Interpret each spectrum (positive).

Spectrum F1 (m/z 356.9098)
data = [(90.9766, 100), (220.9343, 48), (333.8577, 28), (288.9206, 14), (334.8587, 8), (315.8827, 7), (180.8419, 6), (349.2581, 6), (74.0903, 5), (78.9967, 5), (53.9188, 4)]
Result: Likely inorganic or metal-containing ion. A better scan would help confirm this. Eluted at 16 s.

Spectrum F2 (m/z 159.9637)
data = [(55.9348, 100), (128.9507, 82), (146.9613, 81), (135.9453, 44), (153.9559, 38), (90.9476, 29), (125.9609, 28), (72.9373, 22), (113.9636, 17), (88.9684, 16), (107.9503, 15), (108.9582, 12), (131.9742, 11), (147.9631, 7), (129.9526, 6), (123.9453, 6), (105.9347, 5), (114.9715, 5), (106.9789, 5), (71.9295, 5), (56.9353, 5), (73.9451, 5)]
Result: Likely inorganic or metal-containing ion. Eluted at 12 s.

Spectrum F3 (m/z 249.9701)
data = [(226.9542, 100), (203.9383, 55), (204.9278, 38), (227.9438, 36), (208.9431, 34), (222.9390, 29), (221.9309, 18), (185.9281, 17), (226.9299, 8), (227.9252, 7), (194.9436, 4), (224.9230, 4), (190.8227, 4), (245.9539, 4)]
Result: Likely inorganic or metal-containing ion. Eluted at 13 s.

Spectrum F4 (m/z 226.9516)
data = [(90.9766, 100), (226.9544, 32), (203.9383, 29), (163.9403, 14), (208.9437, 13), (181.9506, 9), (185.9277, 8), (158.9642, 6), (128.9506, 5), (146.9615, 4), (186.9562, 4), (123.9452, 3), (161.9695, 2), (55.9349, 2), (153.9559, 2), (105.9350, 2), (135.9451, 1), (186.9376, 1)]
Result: Likely inorganic or metal-containing ion. Eluted at 16 s.

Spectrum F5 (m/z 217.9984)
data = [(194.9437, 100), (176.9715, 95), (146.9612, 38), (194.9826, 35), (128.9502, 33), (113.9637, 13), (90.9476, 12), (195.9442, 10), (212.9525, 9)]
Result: Likely inorganic or metal-containing ion. Eluted at 11 s.

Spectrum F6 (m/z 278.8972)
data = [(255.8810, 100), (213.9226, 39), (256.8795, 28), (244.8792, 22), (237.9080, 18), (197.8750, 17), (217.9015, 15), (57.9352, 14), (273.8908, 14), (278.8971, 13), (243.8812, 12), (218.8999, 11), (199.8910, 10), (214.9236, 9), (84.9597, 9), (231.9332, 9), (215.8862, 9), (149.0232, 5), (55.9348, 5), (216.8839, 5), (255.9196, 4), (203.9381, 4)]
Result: Likely inorganic or metal-containing ion. Eluted at 13 s.

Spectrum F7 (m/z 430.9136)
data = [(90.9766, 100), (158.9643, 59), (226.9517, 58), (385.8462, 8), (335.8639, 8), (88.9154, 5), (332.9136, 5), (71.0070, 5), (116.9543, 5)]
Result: Likely inorganic or metal-containing ion. Eluted at 16 s.

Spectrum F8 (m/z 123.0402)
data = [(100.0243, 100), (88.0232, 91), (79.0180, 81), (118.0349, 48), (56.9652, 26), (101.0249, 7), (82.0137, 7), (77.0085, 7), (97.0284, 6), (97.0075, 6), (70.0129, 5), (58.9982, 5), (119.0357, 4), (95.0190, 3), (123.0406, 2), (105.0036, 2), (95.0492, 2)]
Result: Probably not a sample metabolite as such: magnesium adduct ion, MgC4H7N2O+. A better scan would help confirm this. Eluted at 13 s.

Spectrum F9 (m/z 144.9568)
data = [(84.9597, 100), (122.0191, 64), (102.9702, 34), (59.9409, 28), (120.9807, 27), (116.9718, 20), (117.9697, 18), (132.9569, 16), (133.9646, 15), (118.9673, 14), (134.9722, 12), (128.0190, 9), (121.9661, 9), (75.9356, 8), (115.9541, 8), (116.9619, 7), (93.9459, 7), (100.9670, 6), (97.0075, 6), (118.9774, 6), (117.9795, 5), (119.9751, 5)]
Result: Likely inorganic or metal-containing ion. Eluted at 14 s.

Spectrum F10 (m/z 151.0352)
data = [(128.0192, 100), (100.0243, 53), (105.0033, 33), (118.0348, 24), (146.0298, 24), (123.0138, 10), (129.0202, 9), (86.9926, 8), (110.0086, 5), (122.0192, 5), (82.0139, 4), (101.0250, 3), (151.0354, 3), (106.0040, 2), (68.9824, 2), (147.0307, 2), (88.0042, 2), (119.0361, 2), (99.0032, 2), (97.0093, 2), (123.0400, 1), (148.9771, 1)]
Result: Probably not a sample metabolite as such: magnesium adduct ion, MgC5H7N2O2+. Eluted at 14 s.

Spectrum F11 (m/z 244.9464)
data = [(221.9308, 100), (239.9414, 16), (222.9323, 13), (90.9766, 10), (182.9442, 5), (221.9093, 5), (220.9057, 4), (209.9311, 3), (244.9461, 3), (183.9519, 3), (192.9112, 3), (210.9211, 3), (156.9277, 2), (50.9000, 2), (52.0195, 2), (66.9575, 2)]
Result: Likely inorganic or metal-containing ion. Eluted at 15 s.

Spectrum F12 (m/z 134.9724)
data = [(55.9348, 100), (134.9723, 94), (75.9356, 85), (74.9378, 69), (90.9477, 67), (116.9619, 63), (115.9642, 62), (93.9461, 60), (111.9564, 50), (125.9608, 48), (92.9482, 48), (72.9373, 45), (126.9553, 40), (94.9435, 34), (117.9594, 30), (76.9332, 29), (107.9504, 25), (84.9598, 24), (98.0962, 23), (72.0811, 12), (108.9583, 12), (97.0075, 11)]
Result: Likely inorganic or metal-containing ion. Eluted at 14 s.

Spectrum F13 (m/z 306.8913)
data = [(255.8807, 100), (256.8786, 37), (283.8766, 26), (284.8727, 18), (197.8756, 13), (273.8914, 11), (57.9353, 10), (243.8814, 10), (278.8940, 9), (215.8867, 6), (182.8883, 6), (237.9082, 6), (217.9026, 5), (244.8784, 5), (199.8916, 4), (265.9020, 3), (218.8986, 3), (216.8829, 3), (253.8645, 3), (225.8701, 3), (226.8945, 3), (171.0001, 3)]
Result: Likely inorganic or metal-containing ion. Eluted at 12 s.

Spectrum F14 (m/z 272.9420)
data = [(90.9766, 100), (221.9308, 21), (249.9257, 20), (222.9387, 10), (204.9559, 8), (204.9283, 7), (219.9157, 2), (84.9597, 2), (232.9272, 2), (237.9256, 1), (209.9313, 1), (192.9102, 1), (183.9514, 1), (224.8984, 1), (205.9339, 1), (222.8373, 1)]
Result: Likely inorganic or metal-containing ion. Eluted at 14 s.

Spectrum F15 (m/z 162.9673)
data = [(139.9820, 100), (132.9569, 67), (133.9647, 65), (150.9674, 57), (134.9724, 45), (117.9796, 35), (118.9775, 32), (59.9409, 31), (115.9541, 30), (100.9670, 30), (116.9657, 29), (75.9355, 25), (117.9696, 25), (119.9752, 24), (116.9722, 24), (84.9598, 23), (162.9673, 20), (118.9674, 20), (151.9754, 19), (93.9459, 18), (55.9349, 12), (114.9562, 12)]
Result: Likely inorganic or metal-containing ion. Eluted at 14 s.

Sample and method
Acquired on: Q Exactive
Run type: blank
Method: Luna 1.6 um C18 PS
Dataset: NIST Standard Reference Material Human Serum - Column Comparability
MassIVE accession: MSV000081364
